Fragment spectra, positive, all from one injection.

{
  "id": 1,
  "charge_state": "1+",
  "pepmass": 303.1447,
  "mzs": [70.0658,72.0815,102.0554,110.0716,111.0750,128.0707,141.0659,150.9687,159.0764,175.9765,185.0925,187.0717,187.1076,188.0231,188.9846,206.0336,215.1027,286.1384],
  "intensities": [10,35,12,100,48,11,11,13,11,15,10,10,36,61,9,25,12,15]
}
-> Fragments with one fitting formula: 159.0764 C6H11N2O3+, 141.0659 C6H9N2O2+, 128.0707 C6H10NO2+, 110.0716 C5H8N3+, 102.0554 C4H8NO2+. No confident formula. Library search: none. Retention time: 2.1 min.

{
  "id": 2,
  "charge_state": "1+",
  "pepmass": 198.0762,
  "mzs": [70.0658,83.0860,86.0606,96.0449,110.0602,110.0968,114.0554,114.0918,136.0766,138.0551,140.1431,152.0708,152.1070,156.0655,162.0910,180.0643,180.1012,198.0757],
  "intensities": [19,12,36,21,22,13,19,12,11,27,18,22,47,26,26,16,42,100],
  "annotation": ["C4H8N+ loss of C5H4O4","C6H11+ loss of C3HNO4","C4H8NO+ loss of C5H4O3","C5H6NO+ loss of C4H6O3","C6H8NO+ loss of C3H4O3","C7H12N+ loss of C2O4","C5H8NO2+ loss of C4H4O2","C6H12NO+ loss of C3O3","C8H10NO+ loss of CH2O3","C7H8NO2+ loss of C2H4O2","","C8H10NO2+ loss of CH2O2","","C7H10NO3+ loss of C2H2O","","","","precursor"]
}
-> Tentative composition C9H12NO4+. Estimated probability 0.63. Retention time: 2.1 min.

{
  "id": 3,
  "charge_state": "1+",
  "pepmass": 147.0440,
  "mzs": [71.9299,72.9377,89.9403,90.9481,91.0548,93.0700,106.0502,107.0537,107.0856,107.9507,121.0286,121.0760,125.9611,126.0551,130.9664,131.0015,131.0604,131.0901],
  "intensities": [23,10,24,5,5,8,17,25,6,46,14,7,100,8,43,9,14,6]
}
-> Composition C9H7O2+; not identified further. A better scan would help confirm this. Some main peaks are unassigned, so the spectrum may be mixed. Retention time: 2.1 min.

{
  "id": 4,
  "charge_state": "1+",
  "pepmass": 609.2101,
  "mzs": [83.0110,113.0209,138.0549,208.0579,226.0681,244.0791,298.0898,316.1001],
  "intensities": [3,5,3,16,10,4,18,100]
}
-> Formula candidates: C22H38N2NaO16+ (score 0.32, explains 91%). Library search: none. Retention time: 2.2 min.

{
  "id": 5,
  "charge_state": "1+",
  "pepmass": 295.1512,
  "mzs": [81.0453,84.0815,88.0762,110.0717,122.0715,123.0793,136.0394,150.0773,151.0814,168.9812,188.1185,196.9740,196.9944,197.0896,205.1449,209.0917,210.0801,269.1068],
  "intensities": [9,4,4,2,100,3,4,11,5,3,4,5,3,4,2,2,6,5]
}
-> Fragments with one fitting formula: 150.0773 C6H8N5+, 122.0715 C6H8N3+, 81.0453 C4H5N2+. Formula candidates: C12H19N6O3+ (score 0.28, explains 60%). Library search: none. Retention time: 2.3 min.

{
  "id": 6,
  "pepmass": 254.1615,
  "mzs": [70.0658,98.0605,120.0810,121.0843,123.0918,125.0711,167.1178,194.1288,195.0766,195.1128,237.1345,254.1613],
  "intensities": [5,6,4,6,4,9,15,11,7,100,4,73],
  "annotation": ["C4H8N+ loss of C7H12N4O2","C5H8NO+ loss of C6H12N4O","C8H10N+ loss of C3H10N4O2","","","C6H9N2O+ loss of C5H11N3O","C9H15N2O+ loss of C2H5N3O","C10H16N3O+ loss of CH4N2O","","C10H15N2O2+ loss of CH5N3","C11H17N4O2+ loss of NH3","precursor"]
}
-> Tentatively Verpacamide A, NC(N)=NCCCC1NC(=O)C2CCCN2C1=O or a related isomer (C11H19N5O2, [M+H]+). Likely class: Carboxylic acids and derivatives. Estimated probability 0.59. Retention time: 2.5 min.
Chance of each structure for C11H19N5O2 [M+H]+: Verpacamide A, NC(N)=NCCCC1NC(=O)C2CCCN2C1=O, p=59% | other, p=41%

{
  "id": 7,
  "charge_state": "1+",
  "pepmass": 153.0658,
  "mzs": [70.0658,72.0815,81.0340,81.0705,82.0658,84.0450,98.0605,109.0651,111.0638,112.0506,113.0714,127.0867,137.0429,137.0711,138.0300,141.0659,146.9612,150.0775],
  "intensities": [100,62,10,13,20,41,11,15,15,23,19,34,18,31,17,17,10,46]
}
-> Tentative composition C7H9N2O2+. Retention time: 2.7 min.

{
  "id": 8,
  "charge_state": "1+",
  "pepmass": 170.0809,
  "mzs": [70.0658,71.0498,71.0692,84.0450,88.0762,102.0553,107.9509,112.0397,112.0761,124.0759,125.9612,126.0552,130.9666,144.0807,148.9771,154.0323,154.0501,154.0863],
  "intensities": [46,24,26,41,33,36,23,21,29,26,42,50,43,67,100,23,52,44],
  "annotation": ["C4H8N+ loss of C4H4O3","C4H7O+ loss of C4H5NO2","","C4H6NO+ loss of C4H6O2","C4H10NO+ loss of C4H2O2","C4H8NO2+ loss of C4H4O","","C5H6NO2+ loss of C3H6O","C6H10NO+ loss of C2H2O2","C7H10NO+ loss of CH2O2","","C6H8NO2+ loss of C2H4O","","","","","C7H8NO3+ loss of CH4",""]
}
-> Tentative composition C8H12NO3+. Estimated probability 0.56. Retention time: 2.7 min.

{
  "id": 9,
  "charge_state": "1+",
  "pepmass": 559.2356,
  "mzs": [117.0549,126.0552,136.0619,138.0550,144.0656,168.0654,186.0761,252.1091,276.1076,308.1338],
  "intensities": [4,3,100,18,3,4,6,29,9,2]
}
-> Fragments with one fitting formula: 138.0550 C7H8NO2+, 136.0619 C5H6N5+. Formula candidates: C22H35N6O11+ (score 0.10, explains 100%). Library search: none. Retention time: 2.8 min.

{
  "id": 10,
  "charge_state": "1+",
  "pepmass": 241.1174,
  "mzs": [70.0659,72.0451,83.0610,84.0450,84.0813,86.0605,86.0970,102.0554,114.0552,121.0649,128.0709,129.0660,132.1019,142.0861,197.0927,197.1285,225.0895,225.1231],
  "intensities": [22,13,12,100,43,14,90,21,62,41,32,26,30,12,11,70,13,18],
  "annotation": ["C4H8N+ loss of C7H9NO4","C3H6NO+ loss of C8H11NO3","C4H7N2+ loss of C7H10O4","C4H6NO+ loss of C7H11NO3","C5H10N+ loss of C6H7NO4","C4H8NO+ loss of C7H9NO3","C5H12N+ loss of C6H5NO4","C4H8NO2+ loss of C7H9NO2","C5H8NO2+ loss of C6H9NO2","C8H9O+ loss of C3H8N2O3","C6H10NO2+ loss of C5H7NO2","C5H9N2O2+ loss of C6H8O2","C6H14NO2+ loss of C5H3NO2","C7H12NO2+ loss of C4H5NO2","C9H13N2O3+ loss of C2H4O","C10H17N2O2+ loss of CO2","",""]
}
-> Tentative composition C11H17N2O4+. Estimated probability 0.56. Retention time: 3.0 min.

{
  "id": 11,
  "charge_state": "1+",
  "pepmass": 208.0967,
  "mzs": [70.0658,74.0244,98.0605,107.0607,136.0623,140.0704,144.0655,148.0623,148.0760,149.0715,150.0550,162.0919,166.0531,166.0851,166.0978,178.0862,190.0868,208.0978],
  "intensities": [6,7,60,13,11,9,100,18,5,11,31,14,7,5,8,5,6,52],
  "annotation": ["C4H8N+ loss of C7H6O3","C2H4NO2+ loss of C9H10O","C5H8NO+ loss of C6H6O2","","","C7H10NO2+ loss of C4H4O","C6H10NO3+ loss of C5H4","","C9H10NO+ loss of C2H4O2","","C8H8NO2+ loss of C3H6O","C10H12NO+ loss of CH2O2","","","","C10H12NO2+ loss of CH2O","C11H12NO2+ loss of H2O","precursor"]
}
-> Ion C11H14NO3+, likely [M+H]+ of C11H13NO3; structure open. Estimated probability 0.81. Retention time: 3.0 min.

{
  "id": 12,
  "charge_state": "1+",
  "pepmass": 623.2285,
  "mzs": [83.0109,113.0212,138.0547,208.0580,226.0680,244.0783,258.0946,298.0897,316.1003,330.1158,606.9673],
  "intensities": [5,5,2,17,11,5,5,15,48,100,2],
  "annotation": ["C2H4NaO2+","C3H6NaO3+","","C8H11NNaO4+","C8H13NNaO5+","","C9H17NNaO6+","C11H17NNaO7+","C11H19NNaO8+","C12H21NNaO8+",""]
}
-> Tentative composition C23H40N2NaO16+. Estimated probability 0.57. Retention time: 3.1 min.

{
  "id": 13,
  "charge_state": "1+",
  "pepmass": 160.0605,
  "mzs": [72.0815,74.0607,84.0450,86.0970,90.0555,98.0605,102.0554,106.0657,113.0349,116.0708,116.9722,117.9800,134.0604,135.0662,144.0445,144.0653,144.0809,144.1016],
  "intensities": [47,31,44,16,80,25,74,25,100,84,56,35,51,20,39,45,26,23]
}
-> Ion C6H10NO4+, likely [M+H]+ of C6H9NO4; structure open. Retention time: 3.2 min.

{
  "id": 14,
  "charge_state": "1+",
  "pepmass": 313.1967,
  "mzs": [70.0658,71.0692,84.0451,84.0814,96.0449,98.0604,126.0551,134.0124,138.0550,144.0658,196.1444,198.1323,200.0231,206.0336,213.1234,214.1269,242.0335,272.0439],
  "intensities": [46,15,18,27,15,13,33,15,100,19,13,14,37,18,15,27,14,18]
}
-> Fragments with one fitting formula: 98.0604 C5H8NO+, 96.0449 C5H6NO+, 84.0814 C5H10N+. No confident formula. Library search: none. Retention time: 3.3 min.

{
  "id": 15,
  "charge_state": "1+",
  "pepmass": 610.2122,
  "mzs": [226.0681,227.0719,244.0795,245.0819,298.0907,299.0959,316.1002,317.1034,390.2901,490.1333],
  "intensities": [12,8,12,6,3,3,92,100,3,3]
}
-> Tentative composition C22H38N2NaO16+. What was isolated is the M+1 isotope of that ion. Estimated probability 0.77. Retention time: 3.4 min.

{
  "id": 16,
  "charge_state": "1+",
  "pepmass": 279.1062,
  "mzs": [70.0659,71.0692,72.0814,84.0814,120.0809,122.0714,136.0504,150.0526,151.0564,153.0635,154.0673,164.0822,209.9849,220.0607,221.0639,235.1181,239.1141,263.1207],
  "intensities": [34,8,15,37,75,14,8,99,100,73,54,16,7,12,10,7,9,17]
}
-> Fragments with one fitting formula: 122.0714 C6H8N3+, 84.0814 C5H10N+, 72.0814 C4H10N+. No confident formula. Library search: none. Retention time: 3.4 min.

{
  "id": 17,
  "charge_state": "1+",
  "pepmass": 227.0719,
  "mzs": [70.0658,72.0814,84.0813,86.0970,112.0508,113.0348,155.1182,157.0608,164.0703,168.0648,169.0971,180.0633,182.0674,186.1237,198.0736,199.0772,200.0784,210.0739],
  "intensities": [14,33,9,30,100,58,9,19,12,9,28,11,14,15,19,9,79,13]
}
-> Fragments with one fitting formula: 112.0508 C4H6N3O+, 86.0970 C5H12N+, 84.0813 C5H10N+, 72.0814 C4H10N+. No confident formula. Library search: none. Retention time: 3.5 min.

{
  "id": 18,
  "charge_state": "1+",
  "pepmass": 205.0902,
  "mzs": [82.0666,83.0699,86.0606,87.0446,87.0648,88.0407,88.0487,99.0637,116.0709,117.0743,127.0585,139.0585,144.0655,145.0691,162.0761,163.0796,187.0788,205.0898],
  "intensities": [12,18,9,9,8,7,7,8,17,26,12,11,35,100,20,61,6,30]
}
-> Composition C8H14NO5+; not identified further. What was isolated is the M+1 isotope of that ion. Retention time: 3.5 min.

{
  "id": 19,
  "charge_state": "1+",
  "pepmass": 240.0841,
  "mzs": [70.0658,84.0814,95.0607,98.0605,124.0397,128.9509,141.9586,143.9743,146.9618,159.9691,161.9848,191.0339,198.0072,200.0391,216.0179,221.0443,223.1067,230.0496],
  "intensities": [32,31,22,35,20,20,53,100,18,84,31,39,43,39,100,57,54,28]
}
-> Tentative composition C9H15NNaO5+. This ion alone may not settle the call. Some main peaks are unassigned, so the spectrum may be mixed. Retention time: 3.5 min.

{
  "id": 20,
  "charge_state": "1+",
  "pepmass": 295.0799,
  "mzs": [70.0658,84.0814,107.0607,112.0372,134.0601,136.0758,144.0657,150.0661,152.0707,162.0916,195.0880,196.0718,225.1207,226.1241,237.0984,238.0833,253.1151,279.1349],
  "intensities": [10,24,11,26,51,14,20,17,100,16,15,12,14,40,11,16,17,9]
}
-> Fragments with one fitting formula: 152.0707 C8H10NO2+, 144.0657 C6H10NO3+, 136.0758 C8H10NO+, 107.0607 C6H7N2+, 84.0814 C5H10N+. No confident formula. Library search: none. Retention time: 3.6 min.

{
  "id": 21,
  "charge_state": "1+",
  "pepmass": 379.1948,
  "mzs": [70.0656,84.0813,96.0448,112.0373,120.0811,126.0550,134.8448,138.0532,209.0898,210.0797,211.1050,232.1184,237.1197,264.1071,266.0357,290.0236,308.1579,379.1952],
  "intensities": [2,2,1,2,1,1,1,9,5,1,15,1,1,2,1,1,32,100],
  "annotation": ["C4H8N+","C5H10N+","","C3H7NNaO2+","","","","C5H9NNaO2+","C8H14N2NaO3+ loss of C8H14N2O2","","C8H16N2NaO3+ loss of C8H12N2O2","","","","","","C13H23N3NaO4+ loss of C3H5NO","precursor"]
}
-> Tentative composition C16H28N4NaO5+. Estimated probability 0.66. Retention time: 3.8 min.

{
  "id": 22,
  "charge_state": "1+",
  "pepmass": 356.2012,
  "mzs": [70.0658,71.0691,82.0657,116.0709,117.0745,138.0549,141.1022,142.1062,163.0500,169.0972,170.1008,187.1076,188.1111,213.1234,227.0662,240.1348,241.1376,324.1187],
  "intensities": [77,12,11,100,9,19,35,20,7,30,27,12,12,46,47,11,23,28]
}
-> Fragments with one fitting formula: 169.0972 C8H13N2O2+, 141.1022 C7H13N2O+, 138.0549 C7H8NO2+, 116.0709 C5H10NO2+, 82.0657 C5H8N+. No confident formula. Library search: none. Retention time: 3.8 min.

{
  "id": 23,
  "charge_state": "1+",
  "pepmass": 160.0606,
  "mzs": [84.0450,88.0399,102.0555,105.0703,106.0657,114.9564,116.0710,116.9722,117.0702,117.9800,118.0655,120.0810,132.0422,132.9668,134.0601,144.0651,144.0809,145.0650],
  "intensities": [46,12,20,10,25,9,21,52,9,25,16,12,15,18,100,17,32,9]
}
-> Tentative composition C6H10NO4+. A better scan would help confirm this. Some main peaks are unassigned, so the spectrum may be mixed. Retention time: 4.0 min.

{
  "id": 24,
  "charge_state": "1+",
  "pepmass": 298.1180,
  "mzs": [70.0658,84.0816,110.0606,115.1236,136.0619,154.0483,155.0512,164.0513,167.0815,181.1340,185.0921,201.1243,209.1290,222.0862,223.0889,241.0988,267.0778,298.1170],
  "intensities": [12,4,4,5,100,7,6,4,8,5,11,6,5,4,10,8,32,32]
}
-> Fragments with one fitting formula: 167.0815 C8H11N2O2+, 136.0619 C5H6N5+. No confident formula. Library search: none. Retention time: 4.1 min.

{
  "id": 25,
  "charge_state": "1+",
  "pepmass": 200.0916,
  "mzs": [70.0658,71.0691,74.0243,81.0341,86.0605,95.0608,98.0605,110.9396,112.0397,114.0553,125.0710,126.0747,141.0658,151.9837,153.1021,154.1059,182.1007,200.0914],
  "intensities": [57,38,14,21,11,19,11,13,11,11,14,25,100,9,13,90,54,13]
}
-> Ion C9H14NO4+, likely [M+H]+ of C9H13NO4; structure open. Some main peaks are unassigned, so the spectrum may be mixed. Retention time: 4.1 min.

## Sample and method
Study organism: Streptomyces
MS platform: Q Exactive
Study design: Streptomyces species, including clavulanic acid producers, were grown on solid media and extracted with methanol (M) or PBS. Extracts were compared by untargeted LC-MS/MS to link metabolites to biosynthetic gene clusters. Runs include overexpression and knockout strains versus wild type, several media, environmental samples, media controls and blanks.
This injection: medium: MYM; genotype: wild type; extract: methanol
Dataset: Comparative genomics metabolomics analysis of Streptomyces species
